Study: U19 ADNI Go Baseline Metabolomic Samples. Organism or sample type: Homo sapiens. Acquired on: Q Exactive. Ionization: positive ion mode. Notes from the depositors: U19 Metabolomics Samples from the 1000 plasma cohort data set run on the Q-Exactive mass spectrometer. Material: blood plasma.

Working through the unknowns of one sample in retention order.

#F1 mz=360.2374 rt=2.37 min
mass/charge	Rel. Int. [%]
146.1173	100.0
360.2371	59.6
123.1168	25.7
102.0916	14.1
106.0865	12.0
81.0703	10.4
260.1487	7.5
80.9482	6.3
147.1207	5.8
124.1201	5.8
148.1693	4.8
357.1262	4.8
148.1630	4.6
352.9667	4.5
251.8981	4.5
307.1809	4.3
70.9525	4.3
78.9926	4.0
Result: Likely formula C18H33NO6 ([M+H]+, ion C18H34NO6+). A better scan would help confirm this.
Annotated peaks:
81.0703 C6H9+
102.0916 C5H12NO+
106.0865 C4H12NO2+
123.1168 C9H15+
146.1173 C7H16NO2+
260.1487 C12H22NO5+ loss of C6H12O
360.2371 C18H34NO6+ (precursor)

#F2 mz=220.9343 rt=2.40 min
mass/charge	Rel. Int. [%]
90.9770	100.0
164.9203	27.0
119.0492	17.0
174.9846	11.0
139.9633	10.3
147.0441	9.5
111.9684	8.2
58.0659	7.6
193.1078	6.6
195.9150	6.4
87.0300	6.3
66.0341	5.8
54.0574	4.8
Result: Likely inorganic or metal-containing ion.

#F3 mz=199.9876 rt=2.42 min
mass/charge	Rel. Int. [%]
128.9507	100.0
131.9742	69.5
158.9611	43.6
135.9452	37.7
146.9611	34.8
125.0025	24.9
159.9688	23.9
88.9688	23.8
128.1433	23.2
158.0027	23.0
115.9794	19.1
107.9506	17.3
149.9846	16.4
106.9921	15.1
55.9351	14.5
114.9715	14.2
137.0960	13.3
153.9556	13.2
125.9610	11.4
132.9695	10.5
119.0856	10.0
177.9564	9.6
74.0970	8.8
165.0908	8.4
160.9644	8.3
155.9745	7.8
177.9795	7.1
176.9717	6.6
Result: Likely inorganic or metal-containing ion.

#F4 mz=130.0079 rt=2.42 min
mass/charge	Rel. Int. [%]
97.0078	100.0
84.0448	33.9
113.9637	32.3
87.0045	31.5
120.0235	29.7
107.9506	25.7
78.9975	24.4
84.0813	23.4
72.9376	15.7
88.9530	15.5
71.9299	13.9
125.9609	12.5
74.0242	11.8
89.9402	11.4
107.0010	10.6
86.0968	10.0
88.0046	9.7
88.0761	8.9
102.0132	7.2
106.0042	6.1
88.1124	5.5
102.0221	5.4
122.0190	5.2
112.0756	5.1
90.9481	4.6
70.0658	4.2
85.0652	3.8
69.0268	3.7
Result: No annotation.

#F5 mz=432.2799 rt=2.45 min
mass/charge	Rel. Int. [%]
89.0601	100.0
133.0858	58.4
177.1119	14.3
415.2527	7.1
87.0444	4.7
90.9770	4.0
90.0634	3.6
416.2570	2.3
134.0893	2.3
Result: Likely Nonaethylene glycol, OCCOCCOCCOCCOCCOCCOCCOCCOCCO (C18H38O10, [M+NH4]+). Class: Organooxygen compounds.
Structure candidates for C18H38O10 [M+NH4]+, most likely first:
Nonaethylene glycol, OCCOCCOCCOCCOCCOCCOCCOCCOCCO, p=87%
none of these, p=13%
Annotated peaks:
87.0444 C4H7O2+
89.0601 C4H9O2+ (*CCOCCO)
133.0858 C6H13O3+ (*CCOCCOCCO)
177.1119 C8H17O4+ (*CCOCCOCCOCCO)
415.2527 C18H39O10+ loss of NH3

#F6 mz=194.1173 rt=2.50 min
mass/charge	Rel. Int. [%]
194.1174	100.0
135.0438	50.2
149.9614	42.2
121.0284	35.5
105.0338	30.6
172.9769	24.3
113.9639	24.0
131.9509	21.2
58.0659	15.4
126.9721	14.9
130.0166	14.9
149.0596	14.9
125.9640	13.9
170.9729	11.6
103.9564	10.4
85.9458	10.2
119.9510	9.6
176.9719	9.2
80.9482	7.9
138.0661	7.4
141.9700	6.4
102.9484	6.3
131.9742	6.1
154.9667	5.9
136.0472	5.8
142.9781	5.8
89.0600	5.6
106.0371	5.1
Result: Likely formula C11H15NO2 ([M+H]+, ion C11H16NO2+).

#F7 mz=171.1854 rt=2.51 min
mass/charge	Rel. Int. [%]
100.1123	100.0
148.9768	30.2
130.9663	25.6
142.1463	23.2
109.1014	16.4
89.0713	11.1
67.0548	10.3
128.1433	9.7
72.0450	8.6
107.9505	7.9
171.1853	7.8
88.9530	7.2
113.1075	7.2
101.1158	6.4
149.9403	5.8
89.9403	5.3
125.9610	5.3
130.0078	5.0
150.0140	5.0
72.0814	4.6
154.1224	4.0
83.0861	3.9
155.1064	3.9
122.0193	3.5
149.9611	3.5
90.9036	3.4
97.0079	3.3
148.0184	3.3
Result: Likely formula C10H22N2 ([M+H]+, ion C10H23N2+).
Structure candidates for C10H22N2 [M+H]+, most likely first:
N,N,N',N'-tetraethylethene-1,2-diamine, CCN(C=CN(CC)CC)CC, p=17%
none of these, p=83%
Annotated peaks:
67.0548 C5H7+ loss of C5H16N2
72.0814 C4H10N+ loss of C6H13N
100.1123 C6H14N+ loss of C4H9N
113.1075 C6H13N2+ loss of C4H10
128.1433 C8H18N+ loss of C2H5N
171.1853 C10H23N2+ (precursor)

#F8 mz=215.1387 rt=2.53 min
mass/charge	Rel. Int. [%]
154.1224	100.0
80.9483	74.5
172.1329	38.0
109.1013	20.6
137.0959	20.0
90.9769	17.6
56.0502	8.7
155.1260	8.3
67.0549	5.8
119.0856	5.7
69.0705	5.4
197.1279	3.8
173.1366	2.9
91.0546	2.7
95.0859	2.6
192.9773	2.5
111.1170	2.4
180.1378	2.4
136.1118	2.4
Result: Tentatively Dethiobiotin, CC1NC(=O)NC1CCCCCC(=O)O (C10H18N2O3, [M+H]+).
Structure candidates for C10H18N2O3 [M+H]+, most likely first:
Dethiobiotin, CC1NC(=O)NC1CCCCCC(=O)O, p=61%
2-[1-[(carbamoylamino)methyl]cyclohexyl]acetic acid, NC(=O)NCC1(CC(=O)O)CCCCC1, p=10%
none of these, p=29%
Annotated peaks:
56.0502 C3H6N+ loss of C7H13NO3
67.0549 C5H7+ loss of C5H12N2O3
69.0705 C5H9+ loss of C5H10N2O3
109.1013 C8H13+ loss of C2H6N2O3
119.0856 C9H11+ loss of CH8N2O3
137.0959 C9H13O+ loss of CH6N2O2
154.1224 C9H16NO+ loss of CH3NO2
172.1329 C9H18NO2+ loss of HNCO

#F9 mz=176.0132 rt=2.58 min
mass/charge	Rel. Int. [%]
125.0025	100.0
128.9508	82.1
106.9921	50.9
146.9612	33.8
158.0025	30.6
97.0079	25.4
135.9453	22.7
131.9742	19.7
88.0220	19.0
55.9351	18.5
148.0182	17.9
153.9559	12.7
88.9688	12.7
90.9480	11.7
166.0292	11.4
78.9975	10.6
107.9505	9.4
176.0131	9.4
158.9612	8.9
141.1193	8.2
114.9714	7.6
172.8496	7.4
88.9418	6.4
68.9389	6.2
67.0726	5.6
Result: Likely inorganic or metal-containing ion. A better scan would help confirm this.

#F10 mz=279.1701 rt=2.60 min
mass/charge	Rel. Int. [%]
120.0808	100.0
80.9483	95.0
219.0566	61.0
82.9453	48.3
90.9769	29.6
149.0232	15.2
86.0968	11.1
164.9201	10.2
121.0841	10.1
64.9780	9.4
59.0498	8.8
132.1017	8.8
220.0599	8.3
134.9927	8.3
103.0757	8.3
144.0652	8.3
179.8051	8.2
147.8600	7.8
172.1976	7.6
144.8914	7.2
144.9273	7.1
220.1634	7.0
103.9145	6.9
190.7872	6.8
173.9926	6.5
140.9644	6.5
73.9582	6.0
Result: Ion formula C15H23N2O3+; adduct and structure open. A better scan would help confirm this.

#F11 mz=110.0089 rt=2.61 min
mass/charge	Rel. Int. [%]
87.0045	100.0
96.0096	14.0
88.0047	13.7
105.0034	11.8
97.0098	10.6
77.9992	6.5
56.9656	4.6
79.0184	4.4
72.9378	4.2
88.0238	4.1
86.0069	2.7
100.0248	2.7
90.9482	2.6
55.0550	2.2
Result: Probably not a sample metabolite as such: magnesium adduct ion, MgC3H4NO2+.

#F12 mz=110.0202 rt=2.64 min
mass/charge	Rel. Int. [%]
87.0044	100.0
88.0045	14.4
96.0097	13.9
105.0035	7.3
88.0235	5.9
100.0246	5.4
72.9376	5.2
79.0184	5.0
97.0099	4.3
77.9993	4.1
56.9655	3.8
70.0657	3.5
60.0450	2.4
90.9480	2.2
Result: Probably not a sample metabolite as such: magnesium adduct ion, MgC2H4N3O+.

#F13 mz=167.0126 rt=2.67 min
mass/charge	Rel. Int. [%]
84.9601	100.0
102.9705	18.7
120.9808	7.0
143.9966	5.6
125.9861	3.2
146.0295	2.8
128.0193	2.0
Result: Likely inorganic or metal-containing ion.

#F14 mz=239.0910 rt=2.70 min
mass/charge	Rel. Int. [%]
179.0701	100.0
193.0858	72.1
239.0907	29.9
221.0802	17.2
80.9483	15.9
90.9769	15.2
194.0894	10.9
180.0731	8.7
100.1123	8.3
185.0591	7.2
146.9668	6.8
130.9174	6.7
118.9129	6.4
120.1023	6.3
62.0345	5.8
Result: Likely formula C12H14O5 ([M+H]+, ion C12H15O5+). A better scan would help confirm this.
Structure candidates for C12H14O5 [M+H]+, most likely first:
3-carboxy-4-methyl-5-propylene-2-furanpropanoic acid, CC=Cc1oc(CCC(=O)O)c(C(=O)O)c1C, p=36%
3,4-dimethyl-5-carboxyethyl-2-furanacrylic acid, Cc1c(C=CC(=O)O)oc(CCC(=O)O)c1C, p=4%
none of these, p=60%
Annotated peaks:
179.0701 C10H11O3+ loss of C2H4O2
185.0591 C12H9O2+ loss of 3 H2O
193.0858 C11H13O3+ loss of CH2O2
221.0802 C12H13O4+ loss of H2O
239.0907 C12H15O5+ (precursor)

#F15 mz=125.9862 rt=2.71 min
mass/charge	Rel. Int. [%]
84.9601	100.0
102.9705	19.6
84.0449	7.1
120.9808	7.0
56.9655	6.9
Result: Probably not a sample metabolite as such: calcium adduct ion, CaC3H4NO2+.

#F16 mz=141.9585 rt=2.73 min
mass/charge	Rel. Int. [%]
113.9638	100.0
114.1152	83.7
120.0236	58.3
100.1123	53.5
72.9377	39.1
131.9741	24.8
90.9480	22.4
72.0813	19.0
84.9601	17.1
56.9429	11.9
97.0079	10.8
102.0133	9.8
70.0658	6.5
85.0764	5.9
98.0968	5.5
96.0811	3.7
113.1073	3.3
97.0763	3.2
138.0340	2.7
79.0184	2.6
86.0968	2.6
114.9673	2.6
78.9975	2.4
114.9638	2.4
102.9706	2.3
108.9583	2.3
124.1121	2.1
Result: Likely inorganic or metal-containing ion.

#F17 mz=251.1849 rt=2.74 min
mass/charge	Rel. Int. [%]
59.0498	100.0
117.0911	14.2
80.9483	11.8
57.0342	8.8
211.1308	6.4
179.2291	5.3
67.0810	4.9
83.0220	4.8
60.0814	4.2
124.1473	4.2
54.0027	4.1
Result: Tentatively Tetrapropylene glycol, CC(O)COC(C)COC(C)COC(C)CO (C12H26O5, [M+H]+).
Structure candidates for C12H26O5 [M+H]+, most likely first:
Tetrapropylene glycol, CC(O)COC(C)COC(C)COC(C)CO, p=50%
CC(O)COC(C)COCC(C)OCC(C)O, p=5%
1-[2-[2-(2-hydroxypropoxy)propoxy]propoxy]propan-2-ol, CC(O)COCC(C)OCC(C)OCC(C)O, p=5%
CC(O)COCC(C)OC(C)COCC(C)O, p=5%
none of these, p=35%
Annotated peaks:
57.0342 C3H5O+ loss of C9H22O4
59.0498 C3H7O+ loss of C9H20O4
117.0911 C6H13O2+ loss of C6H14O3

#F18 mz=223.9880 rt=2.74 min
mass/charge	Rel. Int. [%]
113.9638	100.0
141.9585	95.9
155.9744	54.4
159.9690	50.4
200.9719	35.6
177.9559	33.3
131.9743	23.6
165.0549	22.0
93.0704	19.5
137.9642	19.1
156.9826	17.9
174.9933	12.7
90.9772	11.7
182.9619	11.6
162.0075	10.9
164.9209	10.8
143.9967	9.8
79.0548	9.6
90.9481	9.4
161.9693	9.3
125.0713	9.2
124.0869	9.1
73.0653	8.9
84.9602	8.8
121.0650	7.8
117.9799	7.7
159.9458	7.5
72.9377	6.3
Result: Likely inorganic or metal-containing ion.

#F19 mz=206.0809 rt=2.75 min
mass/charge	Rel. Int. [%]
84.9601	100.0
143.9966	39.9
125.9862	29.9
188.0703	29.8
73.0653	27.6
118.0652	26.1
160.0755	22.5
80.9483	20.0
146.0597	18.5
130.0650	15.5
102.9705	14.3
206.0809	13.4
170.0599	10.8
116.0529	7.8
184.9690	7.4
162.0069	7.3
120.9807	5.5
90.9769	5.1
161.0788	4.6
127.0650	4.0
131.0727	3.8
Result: Tentative composition C11H12NO3+. Some main peaks are unassigned, so the spectrum may be mixed.
